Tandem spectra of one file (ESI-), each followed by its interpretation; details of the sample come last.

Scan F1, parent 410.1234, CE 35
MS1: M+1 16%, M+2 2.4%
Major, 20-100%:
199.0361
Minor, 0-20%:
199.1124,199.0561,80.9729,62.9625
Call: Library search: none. Ranked ion formulas (unconfirmed): C14H24N3O9S- (score 0.09, explains 66%). RT 5.2 min.

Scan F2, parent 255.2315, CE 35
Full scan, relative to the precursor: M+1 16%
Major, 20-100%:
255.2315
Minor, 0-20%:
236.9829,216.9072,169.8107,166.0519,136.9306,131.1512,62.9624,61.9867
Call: Composition C16H31O2-; not identified further. RT 5.3 min.

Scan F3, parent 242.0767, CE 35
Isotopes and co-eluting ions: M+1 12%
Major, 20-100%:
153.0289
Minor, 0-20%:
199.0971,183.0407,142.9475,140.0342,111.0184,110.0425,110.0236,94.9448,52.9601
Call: Composition C9H12N3O5-; not identified further. Some main peaks are unassigned, so the spectrum may be mixed. RT 5.3 min.

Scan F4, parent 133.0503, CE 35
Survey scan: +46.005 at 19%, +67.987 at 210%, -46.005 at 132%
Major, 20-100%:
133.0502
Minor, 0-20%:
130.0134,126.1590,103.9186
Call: Composition C5H9O4-; not identified further. RT 5.4 min.

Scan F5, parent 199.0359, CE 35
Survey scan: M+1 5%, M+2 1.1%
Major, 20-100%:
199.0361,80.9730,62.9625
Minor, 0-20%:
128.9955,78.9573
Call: Ion formula probably C5H12O6P-. Some main peaks are unassigned, so the spectrum may be mixed. RT 5.4 min.

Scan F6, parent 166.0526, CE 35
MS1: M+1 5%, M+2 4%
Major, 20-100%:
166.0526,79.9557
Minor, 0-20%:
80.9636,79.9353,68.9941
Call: Reads as inorganic or metal-containing ion. A better scan would help confirm this. Estimated probability 0.78. RT 5.4 min.

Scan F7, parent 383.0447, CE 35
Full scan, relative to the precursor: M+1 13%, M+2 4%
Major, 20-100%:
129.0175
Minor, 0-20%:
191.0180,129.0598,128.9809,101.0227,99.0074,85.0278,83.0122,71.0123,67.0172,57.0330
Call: Composition C12H15O14-; not identified further. This ion alone may not settle the call. Some main peaks are unassigned, so the spectrum may be mixed. RT 5.5 min.

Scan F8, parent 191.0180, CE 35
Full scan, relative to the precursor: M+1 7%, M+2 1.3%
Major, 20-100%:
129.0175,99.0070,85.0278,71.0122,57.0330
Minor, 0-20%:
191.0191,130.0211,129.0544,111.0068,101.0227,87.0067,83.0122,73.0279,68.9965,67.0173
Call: Ion formula probably C6H7O7-. A better scan would help confirm this. Some main peaks are unassigned, so the spectrum may be mixed. RT 5.5 min.

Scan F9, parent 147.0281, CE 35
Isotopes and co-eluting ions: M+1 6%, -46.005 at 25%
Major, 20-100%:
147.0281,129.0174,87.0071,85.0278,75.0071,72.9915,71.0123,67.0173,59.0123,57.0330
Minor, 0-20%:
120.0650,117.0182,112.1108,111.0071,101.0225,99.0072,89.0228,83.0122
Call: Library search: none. No confident formula. Mass differences fit H2O to 129.0174, CH2O2 to 101.0225, C2H4O2 to 87.0071, CH2O2 + H2O to 83.0122. RT 5.6 min.

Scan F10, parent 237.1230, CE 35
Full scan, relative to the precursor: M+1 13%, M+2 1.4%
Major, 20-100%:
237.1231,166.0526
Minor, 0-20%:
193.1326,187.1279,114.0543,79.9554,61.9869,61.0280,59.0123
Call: Ion formula probably C12H17N2O3-. A better scan would help confirm this. RT 5.7 min.

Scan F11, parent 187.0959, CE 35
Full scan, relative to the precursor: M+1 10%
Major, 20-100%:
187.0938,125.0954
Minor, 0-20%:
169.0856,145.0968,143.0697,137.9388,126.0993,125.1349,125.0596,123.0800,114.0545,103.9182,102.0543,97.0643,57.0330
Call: Composition C9H15O4-; not identified further. A better scan would help confirm this. Some main peaks are unassigned, so the spectrum may be mixed. RT 5.7 min.

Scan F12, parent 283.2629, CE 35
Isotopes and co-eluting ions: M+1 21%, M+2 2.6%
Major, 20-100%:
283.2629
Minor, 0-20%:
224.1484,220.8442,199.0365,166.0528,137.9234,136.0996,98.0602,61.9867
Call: Ion formula probably C18H35O2-. RT 5.8 min.

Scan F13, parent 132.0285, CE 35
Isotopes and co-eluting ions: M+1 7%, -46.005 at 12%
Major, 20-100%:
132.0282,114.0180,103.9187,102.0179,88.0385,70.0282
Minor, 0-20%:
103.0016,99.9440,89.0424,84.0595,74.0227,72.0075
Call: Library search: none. No confident formula. Mass differences fit H2O to 114.0180, CH2O to 102.0179, CO2 to 88.0385, C2H4O2 to 72.0075. RT 5.8 min.

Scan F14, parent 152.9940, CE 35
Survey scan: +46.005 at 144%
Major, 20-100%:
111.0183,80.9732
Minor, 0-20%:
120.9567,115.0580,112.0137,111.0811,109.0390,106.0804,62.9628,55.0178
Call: Reads as inorganic or metal-containing ion. A better scan would help confirm this. Estimated probability 0.76. RT 5.9 min.

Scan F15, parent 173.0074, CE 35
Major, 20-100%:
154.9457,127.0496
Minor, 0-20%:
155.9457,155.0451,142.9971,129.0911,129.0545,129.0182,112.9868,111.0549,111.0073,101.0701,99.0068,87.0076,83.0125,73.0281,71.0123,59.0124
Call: Composition C6H5O6-; not identified further. Some main peaks are unassigned, so the spectrum may be mixed. The spectrum may be mixed. RT 5.9 min.

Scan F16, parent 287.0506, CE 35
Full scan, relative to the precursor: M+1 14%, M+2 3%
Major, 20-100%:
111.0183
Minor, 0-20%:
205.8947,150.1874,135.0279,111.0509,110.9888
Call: Ion formula probably C10H11N2O8-. Estimated probability 0.85. RT 6.0 min.
Possible structures for C10H12N2O8 [M-H]- (probability): Orotidine, O=C(O)c1cc(=O)[nH]c(=O)n1C1OC(CO)C(O)C1O 0.42; something else 0.58

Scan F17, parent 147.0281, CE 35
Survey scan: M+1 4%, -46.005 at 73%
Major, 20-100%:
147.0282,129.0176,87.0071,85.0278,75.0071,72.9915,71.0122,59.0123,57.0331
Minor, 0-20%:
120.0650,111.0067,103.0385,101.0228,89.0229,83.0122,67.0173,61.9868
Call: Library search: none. No confident formula. Mass differences fit H2O to 129.0176, 2 H2O to 111.0067, CH2O2 to 101.0228, C2H4O2 to 87.0071. RT 6.0 min.

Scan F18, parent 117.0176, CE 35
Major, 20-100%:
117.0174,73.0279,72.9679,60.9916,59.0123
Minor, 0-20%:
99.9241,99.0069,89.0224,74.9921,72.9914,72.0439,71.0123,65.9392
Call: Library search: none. No confident formula. Mass differences fit CO2 to 73.0279. The spectrum may be mixed. RT 6.1 min.

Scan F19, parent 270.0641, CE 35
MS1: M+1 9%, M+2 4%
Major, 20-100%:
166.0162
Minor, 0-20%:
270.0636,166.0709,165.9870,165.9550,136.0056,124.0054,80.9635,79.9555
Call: Likely formula C8H17NO7S ([M-H]-, ion C8H16NO7S-). RT 6.1 min.

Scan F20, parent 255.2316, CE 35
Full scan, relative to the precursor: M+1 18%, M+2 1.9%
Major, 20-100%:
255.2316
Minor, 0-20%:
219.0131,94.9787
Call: Ion formula probably C16H31O2-. A better scan would help confirm this. RT 6.2 min.

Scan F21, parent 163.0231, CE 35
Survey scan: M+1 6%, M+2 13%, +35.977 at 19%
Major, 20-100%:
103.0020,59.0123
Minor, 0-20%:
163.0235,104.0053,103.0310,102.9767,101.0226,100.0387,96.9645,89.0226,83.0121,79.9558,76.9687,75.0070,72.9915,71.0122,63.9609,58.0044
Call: Composition C5H7O6-; not identified further. Some main peaks are unassigned, so the spectrum may be mixed. RT 6.2 min.

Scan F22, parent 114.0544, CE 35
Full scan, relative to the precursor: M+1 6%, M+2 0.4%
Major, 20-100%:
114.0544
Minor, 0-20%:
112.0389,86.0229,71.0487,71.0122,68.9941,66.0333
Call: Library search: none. No confident formula. Mass differences fit C2H4 to 86.0229, HNCO to 71.0487. RT 6.3 min.

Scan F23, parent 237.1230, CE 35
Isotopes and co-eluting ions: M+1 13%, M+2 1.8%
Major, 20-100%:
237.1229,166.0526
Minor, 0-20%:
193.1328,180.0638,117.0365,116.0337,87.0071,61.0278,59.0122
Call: Ion formula probably C12H17N2O3-. A better scan would help confirm this. RT 6.3 min.

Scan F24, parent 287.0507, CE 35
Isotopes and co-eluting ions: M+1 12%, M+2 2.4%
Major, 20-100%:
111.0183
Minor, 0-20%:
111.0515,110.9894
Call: Ion formula probably C10H11N2O8-. Estimated probability 0.76. RT 6.4 min.
Possible structures for C10H12N2O8 [M-H]- (probability): Orotidine, O=C(O)c1cc(=O)[nH]c(=O)n1C1OC(CO)C(O)C1O 0.16; something else 0.84

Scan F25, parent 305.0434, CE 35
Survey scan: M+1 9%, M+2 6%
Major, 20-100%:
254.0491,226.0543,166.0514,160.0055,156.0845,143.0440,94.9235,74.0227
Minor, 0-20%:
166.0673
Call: Ion formula probably C10H13N2O7S-. A better scan would help confirm this. Some main peaks are unassigned, so the spectrum may be mixed. RT 6.4 min.

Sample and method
Species: Mus musculus
MS platform: Thermo Q Exactive Orbitrap
Sample metadata: treatment: 13C-glucose infusion of dam for 3 hours; genotype: wild type dam; material: fetal brain; time: embryonic day 10; health: normal pregnancy (euglycemic); chromatography: HILIC; SeQuant ZIC-HILIC (150 x 2.1mm,5um)
Title: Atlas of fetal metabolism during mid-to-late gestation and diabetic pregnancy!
